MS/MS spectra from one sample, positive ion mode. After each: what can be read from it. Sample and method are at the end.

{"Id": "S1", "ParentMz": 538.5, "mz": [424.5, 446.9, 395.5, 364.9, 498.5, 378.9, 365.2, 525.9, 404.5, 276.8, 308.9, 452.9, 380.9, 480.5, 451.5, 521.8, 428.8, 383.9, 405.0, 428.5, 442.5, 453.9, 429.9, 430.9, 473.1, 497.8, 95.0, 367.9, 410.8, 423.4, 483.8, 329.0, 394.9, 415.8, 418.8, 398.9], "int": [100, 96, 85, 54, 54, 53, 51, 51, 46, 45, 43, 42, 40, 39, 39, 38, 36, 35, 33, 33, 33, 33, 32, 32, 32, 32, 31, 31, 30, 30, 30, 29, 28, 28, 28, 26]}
Likely inorganic or metal-containing ion. Estimated probability 0.65. Retention 824 s.

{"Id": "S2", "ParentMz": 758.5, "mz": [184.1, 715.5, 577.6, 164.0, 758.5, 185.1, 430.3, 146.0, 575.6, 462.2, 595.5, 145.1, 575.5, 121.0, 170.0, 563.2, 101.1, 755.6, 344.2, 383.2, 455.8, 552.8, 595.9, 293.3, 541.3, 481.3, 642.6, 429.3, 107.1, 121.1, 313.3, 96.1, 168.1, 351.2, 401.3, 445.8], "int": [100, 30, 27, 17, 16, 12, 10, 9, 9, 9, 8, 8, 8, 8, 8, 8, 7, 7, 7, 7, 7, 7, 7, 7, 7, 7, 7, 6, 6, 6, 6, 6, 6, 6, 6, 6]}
A weak lead: PC 36:7, C44H74NO8P, [M+H-H2O]+. Estimated probability 0.64. Retention 454 s.

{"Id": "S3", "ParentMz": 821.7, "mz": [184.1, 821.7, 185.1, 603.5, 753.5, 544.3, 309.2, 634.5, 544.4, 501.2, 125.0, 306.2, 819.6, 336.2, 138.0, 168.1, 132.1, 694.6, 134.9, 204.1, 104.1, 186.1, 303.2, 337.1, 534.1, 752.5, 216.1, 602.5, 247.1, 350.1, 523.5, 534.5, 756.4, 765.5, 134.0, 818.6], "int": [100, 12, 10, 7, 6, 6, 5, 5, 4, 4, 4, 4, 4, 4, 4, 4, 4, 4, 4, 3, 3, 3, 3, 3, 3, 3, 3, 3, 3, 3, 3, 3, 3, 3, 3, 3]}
A weak lead: PC 37:0, C45H90NO8P, [M+NH4]+. Estimated probability 0.57. Retention 523 s.

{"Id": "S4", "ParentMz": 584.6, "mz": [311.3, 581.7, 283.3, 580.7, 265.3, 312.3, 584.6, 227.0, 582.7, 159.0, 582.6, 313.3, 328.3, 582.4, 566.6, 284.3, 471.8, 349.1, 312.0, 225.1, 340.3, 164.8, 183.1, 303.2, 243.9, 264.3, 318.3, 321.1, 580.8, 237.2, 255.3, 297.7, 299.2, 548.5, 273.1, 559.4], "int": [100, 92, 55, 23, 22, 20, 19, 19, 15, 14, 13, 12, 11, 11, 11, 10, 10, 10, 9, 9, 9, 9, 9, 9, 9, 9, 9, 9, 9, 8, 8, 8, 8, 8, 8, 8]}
Tentative composition C36H74NO4+. Retention 677 s.

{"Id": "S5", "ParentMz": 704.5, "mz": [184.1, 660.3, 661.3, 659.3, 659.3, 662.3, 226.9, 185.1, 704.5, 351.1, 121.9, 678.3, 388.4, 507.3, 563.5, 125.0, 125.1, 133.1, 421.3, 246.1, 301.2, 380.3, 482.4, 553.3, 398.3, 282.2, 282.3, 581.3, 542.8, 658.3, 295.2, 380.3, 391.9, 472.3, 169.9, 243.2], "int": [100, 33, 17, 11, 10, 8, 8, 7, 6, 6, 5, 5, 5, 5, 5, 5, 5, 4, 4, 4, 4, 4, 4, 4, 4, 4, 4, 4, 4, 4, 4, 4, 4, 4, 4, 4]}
A weak lead: PC 30:1, C38H74NO8P, [M+H]+. Estimated probability 0.54. Retention 474 s.

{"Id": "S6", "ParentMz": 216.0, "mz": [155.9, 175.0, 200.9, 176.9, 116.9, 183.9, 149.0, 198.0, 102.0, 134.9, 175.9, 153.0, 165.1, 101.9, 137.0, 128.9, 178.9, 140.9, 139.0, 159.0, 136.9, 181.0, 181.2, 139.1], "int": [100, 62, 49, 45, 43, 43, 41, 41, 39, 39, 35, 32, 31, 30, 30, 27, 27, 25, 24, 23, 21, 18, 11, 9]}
Likely inorganic or metal-containing ion. Estimated probability 0.65. Retention 838 s.

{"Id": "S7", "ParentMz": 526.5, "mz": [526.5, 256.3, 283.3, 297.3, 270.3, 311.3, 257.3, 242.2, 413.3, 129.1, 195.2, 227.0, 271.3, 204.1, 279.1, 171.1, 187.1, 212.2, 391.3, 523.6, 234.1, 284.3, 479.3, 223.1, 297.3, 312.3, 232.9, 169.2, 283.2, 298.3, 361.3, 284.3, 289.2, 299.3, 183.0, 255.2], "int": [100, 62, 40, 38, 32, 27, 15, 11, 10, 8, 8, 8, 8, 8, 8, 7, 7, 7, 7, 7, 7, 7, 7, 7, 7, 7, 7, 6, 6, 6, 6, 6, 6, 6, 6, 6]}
Tentative composition C33H68NO3+. Estimated probability 0.54. Retention 543 s.

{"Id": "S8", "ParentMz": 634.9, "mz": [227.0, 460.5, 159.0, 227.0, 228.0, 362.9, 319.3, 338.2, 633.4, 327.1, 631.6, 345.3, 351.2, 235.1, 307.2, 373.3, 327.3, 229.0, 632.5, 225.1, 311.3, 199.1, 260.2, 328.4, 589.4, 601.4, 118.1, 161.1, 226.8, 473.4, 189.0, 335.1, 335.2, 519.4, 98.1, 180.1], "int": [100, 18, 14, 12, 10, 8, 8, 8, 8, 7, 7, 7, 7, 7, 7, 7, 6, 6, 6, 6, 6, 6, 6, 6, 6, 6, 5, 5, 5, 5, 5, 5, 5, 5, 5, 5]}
Likely inorganic or metal-containing ion. A better scan would help confirm this. Estimated probability 0.76. Retention 623 s.

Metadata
Source given for the study: Bryozoan and Tunicates
MS platform: maXis
Preparation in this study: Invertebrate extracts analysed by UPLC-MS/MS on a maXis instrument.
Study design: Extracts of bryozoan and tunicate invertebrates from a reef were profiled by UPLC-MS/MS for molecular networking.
Material: invertebrate extract (bryozoan or tunicate)
Method: UPLC-MS/MS, maXis
Data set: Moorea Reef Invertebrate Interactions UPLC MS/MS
Tags: SILAC, Yeast
